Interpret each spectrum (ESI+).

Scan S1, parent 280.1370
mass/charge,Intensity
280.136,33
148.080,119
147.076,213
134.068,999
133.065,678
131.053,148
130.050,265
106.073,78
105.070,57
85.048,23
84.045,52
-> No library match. Formula: undetermined. Small ions: 147.076 C5H11N2O3+, 105.070 C8H9+, 84.045 C4H6NO+. Retention 1.5 min.

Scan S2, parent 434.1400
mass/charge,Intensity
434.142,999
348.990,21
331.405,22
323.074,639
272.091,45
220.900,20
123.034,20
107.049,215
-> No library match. Candidate ion formulas, none certain: C12H30NNaO12P+, score 0.12. Small ions: 107.049 C7H7O+. Retention 2.0 min.

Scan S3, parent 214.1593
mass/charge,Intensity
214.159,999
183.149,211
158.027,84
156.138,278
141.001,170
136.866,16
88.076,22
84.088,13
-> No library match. Formula: undetermined. Retention 2.9 min.

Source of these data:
Organism or sample type: Cucumis melo
Instrument: q-exactive
Run details: material: root; time: 45 days plant; treatment: untreated seeds (control)
Project: Bacterized plants 2 - control and 3610
Repository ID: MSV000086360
